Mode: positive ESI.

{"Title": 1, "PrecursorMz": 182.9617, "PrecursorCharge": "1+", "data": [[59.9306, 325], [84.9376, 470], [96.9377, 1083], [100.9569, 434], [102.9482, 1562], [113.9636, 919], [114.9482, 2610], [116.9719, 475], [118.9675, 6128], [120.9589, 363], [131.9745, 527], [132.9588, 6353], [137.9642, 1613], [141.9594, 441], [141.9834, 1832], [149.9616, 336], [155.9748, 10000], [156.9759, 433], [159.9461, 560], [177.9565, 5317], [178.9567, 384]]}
Reads as inorganic or metal-containing ion. Observed at 526 s.

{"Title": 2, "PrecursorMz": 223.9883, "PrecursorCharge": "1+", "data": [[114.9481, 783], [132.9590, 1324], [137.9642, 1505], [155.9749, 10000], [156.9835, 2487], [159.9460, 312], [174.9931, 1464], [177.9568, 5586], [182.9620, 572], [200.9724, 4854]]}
Reads as inorganic or metal-containing ion. Observed at 537 s.

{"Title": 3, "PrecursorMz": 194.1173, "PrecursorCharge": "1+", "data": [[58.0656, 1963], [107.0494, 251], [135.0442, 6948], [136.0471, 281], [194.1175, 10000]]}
Tentatively (4-carboxyphenyl)methyl-trimethylazanium, C[N+](C)(C)Cc1ccc(C(=O)O)cc1 (C11H16NO2, [M]+). Observed at 518 s.
Peak formulas, by exact mass: 58.0656 = C3H8N+; 135.0442 = C8H7O2+ (C3H9N lost); 194.1175 = C11H16NO2+ (precursor)
Candidates for C11H16NO2 [M]+, with the chance of each: (4-carboxyphenyl)methyl-trimethylazanium, C[N+](C)(C)Cc1ccc(C(=O)O)cc1 0.58; (3-carboxyphenyl)methyl-trimethylazanium, C[N+](C)(C)Cc1cccc(C(=O)O)c1 0.06; something else 0.36

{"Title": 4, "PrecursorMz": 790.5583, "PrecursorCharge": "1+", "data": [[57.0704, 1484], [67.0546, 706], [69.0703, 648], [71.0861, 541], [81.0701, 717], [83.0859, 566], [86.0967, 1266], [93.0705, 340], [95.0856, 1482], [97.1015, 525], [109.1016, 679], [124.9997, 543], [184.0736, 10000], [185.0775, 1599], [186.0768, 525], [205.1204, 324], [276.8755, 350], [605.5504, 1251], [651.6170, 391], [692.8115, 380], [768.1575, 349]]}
Ion C42H81NO10P+, likely [M+H]+ of C42H80NO10P; structure open. Likely class: Glycerophospholipids. Observed at 515 s.
Peak formulas, by exact mass: 57.0704 = C4H9+; 67.0546 = C5H7+; 69.0703 = C5H9+; 71.0861 = C5H11+; 81.0701 = C6H9+; 83.0859 = C6H11+; 86.0967 = C5H12N+; 95.0856 = C7H11+; 97.1015 = C7H13+; 109.1016 = C8H13+; 124.9997 = C2H6O4P+; 184.0736 = C5H15NO4P+; 605.5504 = C39H73O4+

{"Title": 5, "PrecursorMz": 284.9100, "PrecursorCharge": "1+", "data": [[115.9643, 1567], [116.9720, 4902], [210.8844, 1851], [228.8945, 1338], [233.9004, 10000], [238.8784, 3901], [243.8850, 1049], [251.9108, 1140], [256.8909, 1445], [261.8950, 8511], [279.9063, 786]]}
Reads as inorganic or metal-containing ion. Observed at 515 s.

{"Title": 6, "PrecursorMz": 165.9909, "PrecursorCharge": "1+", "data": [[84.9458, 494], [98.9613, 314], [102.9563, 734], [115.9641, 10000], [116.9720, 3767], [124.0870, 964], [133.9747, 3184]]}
Reads as inorganic or metal-containing ion. Observed at 545 s.

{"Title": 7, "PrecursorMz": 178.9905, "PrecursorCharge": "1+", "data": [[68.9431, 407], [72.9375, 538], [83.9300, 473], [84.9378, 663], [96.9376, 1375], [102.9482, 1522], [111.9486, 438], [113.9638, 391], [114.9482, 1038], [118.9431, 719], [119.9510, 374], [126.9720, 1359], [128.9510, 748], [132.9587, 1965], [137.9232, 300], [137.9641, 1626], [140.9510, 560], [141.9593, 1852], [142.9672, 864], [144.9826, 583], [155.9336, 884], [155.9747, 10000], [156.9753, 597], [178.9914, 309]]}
Reads as inorganic or metal-containing ion. Observed at 520 s.

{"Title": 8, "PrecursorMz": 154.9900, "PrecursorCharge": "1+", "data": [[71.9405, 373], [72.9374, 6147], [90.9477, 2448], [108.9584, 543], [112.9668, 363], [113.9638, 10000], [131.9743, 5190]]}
Reads as inorganic or metal-containing ion. Observed at 520 s.

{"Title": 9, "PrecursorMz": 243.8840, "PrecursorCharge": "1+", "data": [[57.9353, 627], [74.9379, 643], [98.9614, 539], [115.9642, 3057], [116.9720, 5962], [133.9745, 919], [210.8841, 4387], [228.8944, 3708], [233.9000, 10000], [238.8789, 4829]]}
Reads as inorganic or metal-containing ion. Observed at 542 s.

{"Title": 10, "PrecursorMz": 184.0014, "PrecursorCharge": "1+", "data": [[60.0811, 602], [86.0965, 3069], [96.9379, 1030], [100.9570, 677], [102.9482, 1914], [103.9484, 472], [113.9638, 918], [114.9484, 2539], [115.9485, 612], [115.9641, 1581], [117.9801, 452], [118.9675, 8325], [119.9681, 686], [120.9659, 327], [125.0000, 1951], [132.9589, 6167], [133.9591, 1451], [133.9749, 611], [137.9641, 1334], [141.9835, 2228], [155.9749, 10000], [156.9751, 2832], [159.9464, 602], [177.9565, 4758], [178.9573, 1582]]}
Reads as inorganic or metal-containing ion. Observed at 517 s.

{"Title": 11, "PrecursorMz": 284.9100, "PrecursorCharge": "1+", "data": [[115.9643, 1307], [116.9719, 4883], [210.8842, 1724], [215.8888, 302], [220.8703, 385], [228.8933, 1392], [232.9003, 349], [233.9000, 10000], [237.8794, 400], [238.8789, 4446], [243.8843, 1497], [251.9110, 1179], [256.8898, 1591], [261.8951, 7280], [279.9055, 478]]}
Reads as inorganic or metal-containing ion. Observed at 545 s.

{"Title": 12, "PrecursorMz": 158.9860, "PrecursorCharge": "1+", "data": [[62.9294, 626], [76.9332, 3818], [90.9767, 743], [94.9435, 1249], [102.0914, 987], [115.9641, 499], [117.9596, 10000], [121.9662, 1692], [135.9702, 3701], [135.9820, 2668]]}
Reads as inorganic or metal-containing ion. Observed at 540 s.

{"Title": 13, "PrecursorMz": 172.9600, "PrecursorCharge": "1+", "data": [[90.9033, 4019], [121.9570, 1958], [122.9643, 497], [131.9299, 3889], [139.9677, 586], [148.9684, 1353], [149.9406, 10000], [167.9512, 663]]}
Reads as inorganic or metal-containing ion. Observed at 539 s.

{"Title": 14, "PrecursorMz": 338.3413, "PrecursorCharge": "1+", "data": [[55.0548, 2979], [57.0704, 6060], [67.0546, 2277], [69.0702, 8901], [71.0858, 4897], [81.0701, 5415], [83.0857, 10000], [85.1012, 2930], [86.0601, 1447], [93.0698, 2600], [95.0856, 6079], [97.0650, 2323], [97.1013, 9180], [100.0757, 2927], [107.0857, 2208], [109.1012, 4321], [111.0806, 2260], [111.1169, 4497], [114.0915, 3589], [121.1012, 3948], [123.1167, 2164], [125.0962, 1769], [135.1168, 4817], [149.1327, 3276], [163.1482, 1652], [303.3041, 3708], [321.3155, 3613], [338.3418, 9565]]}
Ion C22H44NO+, likely [M+H]+ of C22H43NO; structure open. Likely class: Fatty Acyls. Observed at 540 s.
Peak formulas, by exact mass: 55.0548 = C4H7+; 57.0704 = C4H9+; 67.0546 = C5H7+; 69.0702 = C5H9+; 71.0858 = C5H11+; 81.0701 = C6H9+; 83.0857 = C6H11+; 85.1012 = C6H13+; 86.0601 = C4H8NO+; 93.0698 = C7H9+; 95.0856 = C7H11+; 97.0650 = C6H9O+; 97.1013 = C7H13+; 100.0757 = C5H10NO+; 107.0857 = C8H11+; 109.1012 = C8H13+; 111.0806 = C7H11O+; 111.1169 = C8H15+; 114.0915 = C6H12NO+; 121.1012 = C9H13+; 123.1167 = C9H15+; 125.0962 = C8H13O+; 135.1168 = C10H15+; 149.1327 = C11H17+; 163.1482 = C12H19+; 303.3041 = C22H39+ (H2O + NH3 lost); 321.3155 = C22H41O+ (NH3 lost); 338.3418 = C22H44NO+ (precursor)

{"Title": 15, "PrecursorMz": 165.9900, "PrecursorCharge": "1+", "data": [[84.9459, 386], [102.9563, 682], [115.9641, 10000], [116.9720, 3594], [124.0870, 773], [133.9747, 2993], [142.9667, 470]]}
Reads as inorganic or metal-containing ion. Observed at 515 s.

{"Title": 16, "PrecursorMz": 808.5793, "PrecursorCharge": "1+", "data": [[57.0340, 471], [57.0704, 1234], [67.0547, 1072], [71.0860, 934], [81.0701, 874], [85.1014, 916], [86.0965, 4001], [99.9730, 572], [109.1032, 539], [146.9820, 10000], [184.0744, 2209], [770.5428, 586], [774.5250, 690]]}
Tentative composition C44H84NNaO8P+. Observed at 533 s.
Peak formulas, by exact mass: 57.0340 = C3H5O+; 57.0704 = C4H9+; 67.0547 = C5H7+; 71.0860 = C5H11+; 81.0701 = C6H9+; 85.1014 = C6H13+; 86.0965 = C5H12N+; 146.9820 = C2H5NaO4P+

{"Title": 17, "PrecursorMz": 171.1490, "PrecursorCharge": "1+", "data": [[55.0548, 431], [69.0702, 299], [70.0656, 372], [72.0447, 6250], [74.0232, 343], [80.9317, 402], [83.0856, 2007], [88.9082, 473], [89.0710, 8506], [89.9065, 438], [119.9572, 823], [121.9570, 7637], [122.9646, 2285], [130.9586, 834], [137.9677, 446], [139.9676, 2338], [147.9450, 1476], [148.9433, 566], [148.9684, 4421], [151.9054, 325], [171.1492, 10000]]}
Ion C9H19N2O+, likely [M+H]+ of C9H18N2O; structure open. Observed at 541 s.

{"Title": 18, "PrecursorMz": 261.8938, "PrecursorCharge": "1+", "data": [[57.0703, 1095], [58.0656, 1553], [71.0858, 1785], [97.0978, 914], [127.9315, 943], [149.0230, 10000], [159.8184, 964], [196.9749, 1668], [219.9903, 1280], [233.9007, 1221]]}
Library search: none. Formula: undetermined. Fragments with one fitting formula: 58.0656 C3H8N+, 57.0703 C4H9+. Observed at 543 s.

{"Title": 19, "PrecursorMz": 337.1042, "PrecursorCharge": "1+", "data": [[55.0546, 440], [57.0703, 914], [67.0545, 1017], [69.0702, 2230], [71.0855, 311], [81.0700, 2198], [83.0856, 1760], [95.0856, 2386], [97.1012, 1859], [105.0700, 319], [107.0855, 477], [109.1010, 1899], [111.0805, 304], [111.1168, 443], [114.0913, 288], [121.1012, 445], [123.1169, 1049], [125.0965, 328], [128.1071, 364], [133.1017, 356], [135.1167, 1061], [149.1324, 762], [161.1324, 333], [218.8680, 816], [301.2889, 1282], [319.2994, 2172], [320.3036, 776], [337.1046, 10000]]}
Ion C18H18NaO5+, likely [M+Na]+ of C18H18O5; structure open. Observed at 517 s.
Peak formulas, by exact mass: 55.0546 = C4H7+; 57.0703 = C4H9+; 67.0545 = C5H7+; 69.0702 = C5H9+; 71.0855 = C5H11+; 81.0700 = C6H9+; 83.0856 = C6H11+; 95.0856 = C7H11+; 97.1012 = C7H13+; 105.0700 = C8H9+; 107.0855 = C8H11+; 109.1010 = C8H13+; 111.0805 = C7H11O+; 121.1012 = C9H13+; 125.0965 = C8H13O+; 133.1017 = C10H13+; 135.1167 = C10H15+; 337.1046 = C18H18NaO5+ (precursor)

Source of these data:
MS platform: Q Exactive
Run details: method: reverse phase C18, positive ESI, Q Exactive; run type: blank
Title: ABX 3D Mouse Plates 1-16
